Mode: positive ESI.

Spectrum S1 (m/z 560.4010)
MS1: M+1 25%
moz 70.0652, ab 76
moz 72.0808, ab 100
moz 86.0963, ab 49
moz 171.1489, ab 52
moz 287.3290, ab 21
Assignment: By mass alone: 171.1489 C9H19N2O+, 86.0963 C5H12N+, 72.0808 C4H10N+, 70.0652 C4H8N+. Often a marker: 86.0963 (leucine or isoleucine immonium), 70.0652 (proline immonium); isomers are possible. Candidate ion formulas, none certain: C27H54N5O7+ (score 0.12, explains 88%). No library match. Elutes at 156 s. Collision energy 50.

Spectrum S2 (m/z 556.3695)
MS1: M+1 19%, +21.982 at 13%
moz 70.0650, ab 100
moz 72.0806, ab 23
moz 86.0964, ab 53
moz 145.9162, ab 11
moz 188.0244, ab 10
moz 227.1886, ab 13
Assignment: Best ion formula, uncertain: C27H50N5O7+. Elutes at 156 s. Collision energy 50.
Annotated peaks: 70.0650 = C4H8N+ | 72.0806 = C4H10N+ | 86.0964 = C5H12N+

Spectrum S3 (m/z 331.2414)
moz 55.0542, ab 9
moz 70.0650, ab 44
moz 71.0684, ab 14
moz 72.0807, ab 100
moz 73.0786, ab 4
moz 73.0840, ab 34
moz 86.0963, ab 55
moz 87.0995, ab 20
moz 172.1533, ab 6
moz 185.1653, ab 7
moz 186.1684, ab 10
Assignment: By mass alone: 86.0963 C5H12N+, 72.0807 C4H10N+, 70.0650 C4H8N+, 55.0542 C4H7+. Often a marker: 86.0963 (leucine or isoleucine immonium), 70.0650 (proline immonium); isomers are possible. No confident formula. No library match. Elutes at 156 s. Collision energy 50.

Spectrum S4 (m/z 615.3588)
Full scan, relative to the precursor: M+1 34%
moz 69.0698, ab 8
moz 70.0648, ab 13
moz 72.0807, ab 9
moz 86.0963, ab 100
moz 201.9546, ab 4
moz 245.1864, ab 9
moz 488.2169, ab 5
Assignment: Candidate ion formulas, none certain: C29H51N4O10+ (score 0.76, explains 84%). The first would be C29H50N4O10 as [M+H]+. Assuming C29H51N4O10+: fragment formulas: 245.1864 C12H25N2O3+, 86.0963 C5H12N+, 72.0807 C4H10N+, 70.0648 C4H8N+, 69.0698 C5H9+. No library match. Elutes at 156 s. Collision energy 50.

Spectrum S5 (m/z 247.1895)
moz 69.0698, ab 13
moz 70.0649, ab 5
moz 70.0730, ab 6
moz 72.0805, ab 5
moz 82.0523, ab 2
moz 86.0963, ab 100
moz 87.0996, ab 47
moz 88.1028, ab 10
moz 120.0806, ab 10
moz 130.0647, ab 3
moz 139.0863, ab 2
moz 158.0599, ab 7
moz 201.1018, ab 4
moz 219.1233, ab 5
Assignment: By mass alone: 120.0806 C8H10N+, 86.0963 C5H12N+, 72.0805 C4H10N+, 69.0698 C5H9+. Often a marker: 86.0963 (leucine or isoleucine immonium); isomers are possible. No confident formula. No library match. The spectrum may be mixed. Elutes at 156 s. Collision energy 50.

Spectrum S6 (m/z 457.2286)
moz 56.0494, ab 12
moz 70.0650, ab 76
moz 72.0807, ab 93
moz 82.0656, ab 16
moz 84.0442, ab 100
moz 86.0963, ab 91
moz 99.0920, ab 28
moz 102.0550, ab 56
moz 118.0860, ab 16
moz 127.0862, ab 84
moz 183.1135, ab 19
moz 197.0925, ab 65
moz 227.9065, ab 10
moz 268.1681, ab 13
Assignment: By mass alone: 127.0862 C6H11N2O+, 118.0860 C5H12NO2+, 102.0550 C4H8NO2+, 99.0920 C5H11N2+, 86.0963 C5H12N+, 84.0442 C4H6NO+, 72.0807 C4H10N+, 70.0650 C4H8N+, 56.0494 C3H6N+. Often a marker: 86.0963 (leucine or isoleucine immonium), 84.0442 (glutamate or glutamine fragment), 70.0650 (proline immonium); isomers are possible. No confident formula. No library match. Elutes at 156 s. Collision energy 50.

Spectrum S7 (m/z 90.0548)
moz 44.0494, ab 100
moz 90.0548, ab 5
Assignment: Ion C3H8NO2+, likely [M+H]+ of C3H7NO2; structure open. Elutes at 156 s. Collision energy 50.
Annotated peaks: 44.0494 = C2H6N+ | 90.0548 = C3H8NO2+ (precursor)

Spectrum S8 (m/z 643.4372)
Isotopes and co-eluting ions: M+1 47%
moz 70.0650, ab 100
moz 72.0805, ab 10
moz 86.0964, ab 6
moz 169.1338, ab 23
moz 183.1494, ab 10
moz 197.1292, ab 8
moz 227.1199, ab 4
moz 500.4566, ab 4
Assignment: Best ion formula, uncertain: C31H59N6O8+. Elutes at 157 s. Collision energy 50.
Annotated peaks: 70.0650 = C4H8N+ | 72.0805 = C4H10N+ | 86.0964 = C5H12N+ | 169.1338 = C9H17N2O+ | 183.1494 = C10H19N2O+

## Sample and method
Sample origin: Escherichia coli
Instrument: Thermo Orbitrap Exploris 240
Time: 0 h
Dose: 4x MIC
Material: culture supernatant
Strain: clinical isolate
Title: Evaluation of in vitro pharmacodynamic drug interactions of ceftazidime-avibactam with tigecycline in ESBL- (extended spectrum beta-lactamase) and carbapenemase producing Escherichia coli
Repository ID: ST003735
